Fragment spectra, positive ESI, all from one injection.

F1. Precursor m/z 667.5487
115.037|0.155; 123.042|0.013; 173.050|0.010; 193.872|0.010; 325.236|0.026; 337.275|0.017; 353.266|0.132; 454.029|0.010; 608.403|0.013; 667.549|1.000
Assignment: Ranked ion formulas (unconfirmed): C38H76NaO7+ (71% of fragment height). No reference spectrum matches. Observed at 415 s.

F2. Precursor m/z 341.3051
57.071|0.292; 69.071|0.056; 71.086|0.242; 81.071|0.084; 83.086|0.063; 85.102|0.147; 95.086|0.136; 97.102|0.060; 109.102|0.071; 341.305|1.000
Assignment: Probably MG 18:0, C21H42O4, as [M+H-H2O]+. Observed at 332 s.
Peak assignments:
57.071 C4H9+
69.071 C5H9+
71.086 C5H11+
81.071 C6H9+
83.086 C6H11+
85.102 C6H13+
95.086 C7H11+
97.102 C7H13+
109.102 C8H13+
341.305 C21H41O3+ (precursor)

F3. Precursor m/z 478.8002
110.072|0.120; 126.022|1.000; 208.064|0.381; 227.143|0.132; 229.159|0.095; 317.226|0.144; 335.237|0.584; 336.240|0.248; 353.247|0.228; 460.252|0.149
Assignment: Small ions: 110.072 C5H8N3+. No formula scored well. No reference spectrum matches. Observed at 168 s.

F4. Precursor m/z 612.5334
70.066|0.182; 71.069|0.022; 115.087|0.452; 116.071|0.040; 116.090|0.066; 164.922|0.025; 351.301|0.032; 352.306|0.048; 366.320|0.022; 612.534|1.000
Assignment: Small ions: 116.071 C5H10NO2+, 115.087 C5H11N2O+, 70.066 C4H8N+. Commonly read as 70.066 (proline immonium), though other structures fit. No formula scored well. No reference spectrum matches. Observed at 411 s.

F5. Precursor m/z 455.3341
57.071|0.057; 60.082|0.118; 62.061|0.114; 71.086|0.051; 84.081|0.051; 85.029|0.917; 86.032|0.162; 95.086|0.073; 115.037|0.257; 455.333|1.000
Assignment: C24H48NaO6+; most likely C24H48O6 as [M+Na]+. No structure assigned. Observed at 325 s.
Peak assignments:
57.071 C4H9+
71.086 C5H11+
85.029 C4H5O2+
95.086 C7H11+
115.037 C3H8NaO3+
455.333 C24H48NaO6+ (precursor)

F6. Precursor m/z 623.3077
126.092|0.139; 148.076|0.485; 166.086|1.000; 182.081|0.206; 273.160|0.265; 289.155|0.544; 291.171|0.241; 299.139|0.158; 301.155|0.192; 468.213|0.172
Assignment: C33H43N4O8+; most likely C33H42N4O8 as [M+H]+. No structure assigned. Observed at 216 s.
Peak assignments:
126.092 C7H12NO+
148.076 C9H10NO+
166.086 C9H12NO2+
182.081 C9H12NO3+
273.160 C16H21N2O2+
289.155 C16H21N2O3+
291.171 C16H23N2O3+
299.139 C17H19N2O3+
301.155 C17H21N2O3+
468.213 C25H30N3O6+

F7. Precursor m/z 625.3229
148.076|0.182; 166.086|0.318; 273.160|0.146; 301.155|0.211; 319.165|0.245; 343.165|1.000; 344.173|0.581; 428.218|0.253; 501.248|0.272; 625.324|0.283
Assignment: Ion formula probably C33H45N4O8+. This spectrum alone may not be enough to confirm it. Observed at 173 s.
Peak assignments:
148.076 C9H10NO+
166.086 C9H12NO2+
273.160 C16H21N2O2+
301.155 C17H21N2O3+
319.165 C17H23N2O4+
343.165 C19H23N2O4+
344.173 C19H24N2O4+•
428.218 C23H30N3O5+
625.324 C33H45N4O8+ (precursor)

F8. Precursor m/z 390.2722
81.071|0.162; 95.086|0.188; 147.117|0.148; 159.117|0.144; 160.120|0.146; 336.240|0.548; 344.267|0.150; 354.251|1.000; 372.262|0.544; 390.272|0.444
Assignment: Ion formula C24H37O4+; adduct and structure open. What was isolated is the M+1 isotope of that ion. Observed at 247 s.

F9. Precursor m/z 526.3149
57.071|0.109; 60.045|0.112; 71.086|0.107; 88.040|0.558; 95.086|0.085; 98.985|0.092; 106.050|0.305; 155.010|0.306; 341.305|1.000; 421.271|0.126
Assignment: A weak lead: LPS 18:0, C24H48NO9P, [M+H]+. Observed at 467 s.
Peak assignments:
57.071 C4H9+
60.045 C2H6NO+
71.086 C5H11+
88.040 C3H6NO2+
95.086 C7H11+
98.985 H4O4P+
106.050 C3H8NO3+
155.010 C3H8O5P+
341.305 C21H41O3+
421.271 C21H42O6P+

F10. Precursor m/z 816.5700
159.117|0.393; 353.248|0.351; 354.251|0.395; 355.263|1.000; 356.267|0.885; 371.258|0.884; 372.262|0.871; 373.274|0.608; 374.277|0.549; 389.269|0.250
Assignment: Small ions: 159.117 C12H15+. No formula scored well. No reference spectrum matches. Observed at 239 s.

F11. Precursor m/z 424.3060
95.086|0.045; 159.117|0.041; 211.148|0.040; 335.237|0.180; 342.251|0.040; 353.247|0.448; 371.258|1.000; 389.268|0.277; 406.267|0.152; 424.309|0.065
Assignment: Likely CC(CCC(=O)O)C1CCC2C3C(=O)C(O)C4CC(O)CCC4(C)C3CCC12C or a close isomer (C24H38O5, [M+NH4]+). Observed at 250 s.
Chance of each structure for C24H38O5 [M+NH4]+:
14% CC(CCC(=O)O)C1CCC2C3C(=O)C(O)C4CC(O)CCC4(C)C3CCC12C
86% not listed
Peak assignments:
95.086 C7H11+
159.117 C12H15+
211.148 C16H19+
335.237 C24H31O+ (H11NO4 lost)
353.247 C24H33O2+ (H9NO3 lost)
371.258 C24H35O3+ (2 H2O + NH3 lost)
389.268 C24H37O4+ (H2O + NH3 lost)
424.309 C24H42NO5+ (precursor)

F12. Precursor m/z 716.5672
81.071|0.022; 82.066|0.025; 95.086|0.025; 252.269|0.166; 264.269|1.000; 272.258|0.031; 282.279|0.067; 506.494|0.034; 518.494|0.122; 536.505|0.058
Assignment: Probably HexCer 34:1;O3, C40H77NO9, as [M+H]+. Observed at 391 s.
Peak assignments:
252.269 C17H34N+
264.269 C18H34N+
282.279 C18H36NO+
518.494 C34H64NO2+
536.505 C34H66NO3+

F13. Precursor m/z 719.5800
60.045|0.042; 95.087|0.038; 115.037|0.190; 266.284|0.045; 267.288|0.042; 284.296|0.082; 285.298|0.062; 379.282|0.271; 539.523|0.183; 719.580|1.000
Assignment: No formula scored well. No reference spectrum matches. Observed at 411 s.

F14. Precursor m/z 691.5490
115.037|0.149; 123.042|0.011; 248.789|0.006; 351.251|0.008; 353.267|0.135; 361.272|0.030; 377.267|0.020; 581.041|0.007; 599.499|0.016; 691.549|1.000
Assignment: Ion formula probably C40H76NaO7+. Observed at 392 s.
Peak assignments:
115.037 C3H8NaO3+
123.042 C5H8NaO2+
351.251 C19H36NaO4+
353.267 C19H38NaO4+
361.272 C21H38NaO3+
377.267 C21H38NaO4+
691.549 C40H76NaO7+ (precursor)

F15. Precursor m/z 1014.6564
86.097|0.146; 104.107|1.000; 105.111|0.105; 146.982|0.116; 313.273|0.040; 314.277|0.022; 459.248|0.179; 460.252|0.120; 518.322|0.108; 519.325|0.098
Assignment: Ion formula C48H100N2NaO14P2+; adduct and structure open. What was isolated is the M+1 isotope of that ion. Observed at 326 s.

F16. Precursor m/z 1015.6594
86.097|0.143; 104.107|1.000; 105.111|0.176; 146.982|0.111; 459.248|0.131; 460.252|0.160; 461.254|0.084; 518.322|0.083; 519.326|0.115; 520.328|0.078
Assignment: Ion formula probably C48H100N2NaO14P2+. What was isolated is the M+2 isotope of that ion. Observed at 327 s.

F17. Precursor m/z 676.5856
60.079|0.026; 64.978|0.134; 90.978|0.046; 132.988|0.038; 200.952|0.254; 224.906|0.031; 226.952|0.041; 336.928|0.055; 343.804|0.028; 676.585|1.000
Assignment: Reads as inorganic or metal-containing ion. Observed at 454 s.

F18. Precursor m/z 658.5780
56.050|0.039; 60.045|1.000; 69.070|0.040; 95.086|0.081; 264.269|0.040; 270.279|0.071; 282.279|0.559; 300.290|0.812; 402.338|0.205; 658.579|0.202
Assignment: A weak lead: Cer 42:5;O3, C42H75NO4, [M+H]+. Observed at 355 s.
Peak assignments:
60.045 C2H6NO+
69.070 C5H9+
95.086 C7H11+
270.279 C17H36NO+
282.279 C18H36NO+
300.290 C18H38NO2+
402.338 C26H44NO2+
658.579 C42H76NO4+ (precursor)

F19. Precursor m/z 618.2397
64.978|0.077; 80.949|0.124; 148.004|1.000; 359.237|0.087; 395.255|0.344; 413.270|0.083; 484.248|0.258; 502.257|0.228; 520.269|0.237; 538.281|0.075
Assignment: [M+Na]+ of C26H45NO10S2; a weak lead is 3-Sulfocholyltaurine, CC(CCC(=O)NCCS(=O)(=O)O)C1CCC2C3C(O)CC4CC(OS(=O)(=O)O)CCC4(C)C3CC(O)C12C or something close to it. Observed at 473 s.
Chance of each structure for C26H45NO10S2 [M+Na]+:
14% 3-Sulfocholyltaurine, CC(CCC(=O)NCCS(=O)(=O)O)C1CCC2C3C(O)CC4CC(OS(=O)(=O)O)CCC4(C)C3CC(O)C12C
9% CC(CCC(=O)NCCS(=O)(=O)O)C1CCC2C3C(OS(=O)(=O)O)CC4CC(O)CCC4(C)C3CC(O)C12C
7% CC(CCC(=O)NCCS(=O)(=O)O)C1CCC2C3C(OS(=O)(=O)O)C(O)C4CC(O)CCC4(C)C3CCC12C
70% not listed
Peak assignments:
359.237 C21H36NaOS+
413.270 C21H42NaO4S+
538.281 C26H45NNaO7S+ (SO3 lost)

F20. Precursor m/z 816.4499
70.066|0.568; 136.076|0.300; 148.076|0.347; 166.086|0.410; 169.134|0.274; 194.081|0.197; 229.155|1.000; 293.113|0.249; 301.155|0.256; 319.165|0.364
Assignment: C40H62N7O11+; most likely C40H61N7O11 as [M+H]+. No structure assigned. Observed at 178 s.
Peak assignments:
70.066 C4H8N+
136.076 C8H10NO+
148.076 C9H10NO+
166.086 C9H12NO2+
169.134 C9H17N2O+
194.081 C10H12NO3+
229.155 C11H21N2O3+
293.113 C14H17N2O5+
301.155 C17H21N2O3+
319.165 C17H23N2O4+

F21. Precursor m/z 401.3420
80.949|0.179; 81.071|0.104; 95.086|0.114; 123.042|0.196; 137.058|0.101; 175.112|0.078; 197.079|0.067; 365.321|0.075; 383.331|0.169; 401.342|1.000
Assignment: Ion formula C27H45O2+; adduct and structure open. Class: Steroids and steroid derivatives. Observed at 352 s.
Chance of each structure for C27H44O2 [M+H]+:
27% alfacalcidol, C=C1C(=CC=C2CCCC3(C)C2CCC3C(C)CCCC(C)C)CC(O)CC1O
13% 7-Oxocholesterol, CC(C)CCCC(C)C1CCC2C3C(=O)C=C4CC(O)CCC4(C)C3CCC12C
6% Colestolone, CC(C)CCCC(C)C1CC(=O)C2=C3CCC4CC(O)CCC4(C)C3CCC21C
54% not listed
Peak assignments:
81.071 C6H9+
95.086 C7H11+
175.112 C12H15O+
365.321 C27H41+ (2 H2O lost)
383.331 C27H43O+ (H2O lost)
401.342 C27H45O2+ (precursor)

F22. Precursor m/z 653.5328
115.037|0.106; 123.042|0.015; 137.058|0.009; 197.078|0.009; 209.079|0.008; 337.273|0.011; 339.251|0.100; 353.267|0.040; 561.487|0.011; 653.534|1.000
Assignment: Ranked ion formulas (unconfirmed): C37H74NaO7+ (73% of fragment height). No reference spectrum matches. Observed at 401 s.

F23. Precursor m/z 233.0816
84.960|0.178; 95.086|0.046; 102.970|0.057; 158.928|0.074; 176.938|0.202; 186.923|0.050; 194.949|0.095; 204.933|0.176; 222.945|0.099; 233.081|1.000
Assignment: Small ions: 95.086 C7H11+. No formula scored well. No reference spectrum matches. Observed at 504 s.

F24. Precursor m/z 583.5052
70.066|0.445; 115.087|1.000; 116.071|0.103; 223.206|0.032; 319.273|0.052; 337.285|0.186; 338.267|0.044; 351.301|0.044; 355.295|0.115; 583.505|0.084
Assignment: C34H67N2O5+; most likely C34H66N2O5 as [M+H]+. No structure assigned. Observed at 360 s.
Chance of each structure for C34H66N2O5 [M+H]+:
8% CCCCCCCCCCCCCC(=O)OC(CCCCCCCCCCCC)CC(=O)NC(CCCN)C(=O)O (in silico)
4% 5-amino-2-(8-tridecanoyloxyhexadecanoylamino)pentanoic acid, CCCCCCCCCCCCC(=O)OC(CCCCCCCC)CCCCCCC(=O)NC(CCCN)C(=O)O
4% 5-amino-2-(9-dodecanoyloxyheptadecanoylamino)pentanoic acid, CCCCCCCCCCCC(=O)OC(CCCCCCCC)CCCCCCCC(=O)NC(CCCN)C(=O)O
84% not listed
Peak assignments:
70.066 C4H8N+
115.087 C5H11N2O+
116.071 C5H10NO2+
337.285 C20H37N2O2+
351.301 C21H39N2O2+
355.295 C20H39N2O3+
583.505 C34H67N2O5+ (precursor)

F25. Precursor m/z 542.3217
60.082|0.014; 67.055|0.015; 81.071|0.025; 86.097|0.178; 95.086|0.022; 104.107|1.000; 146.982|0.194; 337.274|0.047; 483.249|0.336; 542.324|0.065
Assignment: C26H50NNaO7P+; most likely C26H50NO7P as [M+Na]+. No structure assigned. Observed at 315 s.
Peak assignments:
86.097 C5H12N+
104.107 C5H14NO+
146.982 C2H5NaO4P+
337.274 C21H37O3+
483.249 C23H41NaO7P+ (C3H9N lost)
542.324 C26H50NNaO7P+ (precursor)

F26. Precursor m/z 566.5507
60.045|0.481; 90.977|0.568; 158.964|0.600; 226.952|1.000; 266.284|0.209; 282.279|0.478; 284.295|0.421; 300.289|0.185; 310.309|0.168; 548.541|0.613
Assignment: Ion formula C36H72NO3+; adduct and structure open. Class: Sphingolipids. Observed at 435 s.
Peak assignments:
60.045 C2H6NO+
266.284 C18H36N+
282.279 C18H36NO+
284.295 C18H38NO+
300.289 C18H38NO2+
548.541 C36H70NO2+ (H2O lost)

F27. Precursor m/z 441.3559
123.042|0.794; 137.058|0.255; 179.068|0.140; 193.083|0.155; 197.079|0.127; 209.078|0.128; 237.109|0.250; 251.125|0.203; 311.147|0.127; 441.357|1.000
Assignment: No formula scored well. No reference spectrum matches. Observed at 351 s.

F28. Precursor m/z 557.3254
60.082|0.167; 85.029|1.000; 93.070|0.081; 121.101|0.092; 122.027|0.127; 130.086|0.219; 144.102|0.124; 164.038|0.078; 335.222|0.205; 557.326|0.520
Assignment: Small ions: 144.102 C7H14NO2+, 130.086 C6H12NO2+, 121.101 C9H13+, 93.070 C7H9+, 85.029 C4H5O2+. Commonly read as 85.029 (the acylcarnitine marker), though other structures fit. Ranked ion formulas (unconfirmed): C28H49N2O7S+ (94% of fragment height). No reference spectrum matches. Observed at 270 s.

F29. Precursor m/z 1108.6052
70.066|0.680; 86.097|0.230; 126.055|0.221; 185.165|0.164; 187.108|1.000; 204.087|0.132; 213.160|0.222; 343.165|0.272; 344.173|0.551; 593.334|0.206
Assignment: Small ions: 126.055 C6H8NO2+, 86.097 C5H12N+, 70.066 C4H8N+. Commonly read as 86.097 (leucine or isoleucine immonium), 70.066 (proline immonium), though other structures fit. No formula scored well. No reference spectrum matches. Observed at 194 s.

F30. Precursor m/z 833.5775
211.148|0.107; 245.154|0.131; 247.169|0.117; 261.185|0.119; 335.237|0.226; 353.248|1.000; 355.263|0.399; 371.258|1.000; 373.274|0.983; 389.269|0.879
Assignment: No formula scored well. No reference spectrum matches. Observed at 226 s.

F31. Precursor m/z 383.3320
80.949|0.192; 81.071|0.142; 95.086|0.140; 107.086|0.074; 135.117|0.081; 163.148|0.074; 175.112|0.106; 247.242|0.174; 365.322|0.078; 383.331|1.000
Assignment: Ion formula probably C27H43O+. Observed at 516 s.
Chance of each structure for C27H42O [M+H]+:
12% Cholest-4,6-Dien-3-One, CC(C)CCCC(C)C1CCC2C3C=CC4=CC(=O)CCC4(C)C3CCC12C
7% 3,5-cholestadien-7-one, CC(C)CCCC(C)C1CCC2C3C(=O)C=C4C=CCCC4(C)C3CCC12C
81% not listed
Peak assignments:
81.071 C6H9+
95.086 C7H11+
107.086 C8H11+
135.117 C10H15+
163.148 C12H19+
175.112 C12H15O+
247.242 C18H31+
365.322 C27H41+ (H2O lost)
383.331 C27H43O+ (precursor)

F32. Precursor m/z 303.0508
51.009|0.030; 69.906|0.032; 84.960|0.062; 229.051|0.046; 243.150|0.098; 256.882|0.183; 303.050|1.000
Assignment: Reads as inorganic or metal-containing ion. A better scan would help confirm this. Observed at 499 s.

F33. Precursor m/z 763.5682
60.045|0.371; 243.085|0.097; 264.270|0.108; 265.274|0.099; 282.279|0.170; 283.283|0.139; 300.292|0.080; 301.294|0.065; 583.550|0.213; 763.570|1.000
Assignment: No formula scored well. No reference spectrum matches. Observed at 419 s.

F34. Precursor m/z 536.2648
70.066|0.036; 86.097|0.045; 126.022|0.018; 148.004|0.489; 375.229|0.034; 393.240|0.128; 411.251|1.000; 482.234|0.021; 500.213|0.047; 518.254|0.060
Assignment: Likely CC(CCC(=O)NCCS(=O)(=O)O)C1CCC2C3C(O)CC4CC(=O)CCC4(C)C3CC(O)C12C or a close isomer (C26H43NO7S, [M+Na]+). Observed at 171 s.
Chance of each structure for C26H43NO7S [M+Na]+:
29% CC(CCC(=O)NCCS(=O)(=O)O)C1CCC2C3C(O)CC4CC(=O)CCC4(C)C3CC(O)C12C
71% not listed
Peak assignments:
86.097 C5H12N+
411.251 C24H36NaO4+
518.254 C26H41NNaO6S+ (H2O lost)

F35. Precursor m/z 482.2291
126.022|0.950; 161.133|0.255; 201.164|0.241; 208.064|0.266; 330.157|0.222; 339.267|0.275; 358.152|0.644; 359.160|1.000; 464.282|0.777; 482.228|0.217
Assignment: Small ions: 161.133 C12H17+. No formula scored well. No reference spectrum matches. Observed at 207 s.

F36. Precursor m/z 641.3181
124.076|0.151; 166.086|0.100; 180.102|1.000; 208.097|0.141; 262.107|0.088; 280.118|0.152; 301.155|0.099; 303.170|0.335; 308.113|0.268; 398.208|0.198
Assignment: Ion formula probably C33H45N4O9+. This ion alone may not settle the call. Observed at 219 s.
Peak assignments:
124.076 C7H10NO+
166.086 C9H12NO2+
180.102 C10H14NO2+
208.097 C11H14NO3+
262.107 C14H16NO4+
280.118 C14H18NO5+
301.155 C17H21N2O3+
303.170 C17H23N2O3+
308.113 C15H18NO6+
398.208 C22H28N3O4+

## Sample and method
Source: Mus musculus
Acquired on: Q Exactive
Study design: Mouse fecal samples from ApoE knockout mice were analysed by LC-MS/MS to validate novel bile acid conjugates annotated by the COSMIC workflow. Runs include synthetic bile acid standards, fecal samples and samples spiked with standards.
Genotype: ApoE knockout
Material: feces
Treatment: no spike-in
Dataset: ApoE KO additional experiments with bile acids
Repository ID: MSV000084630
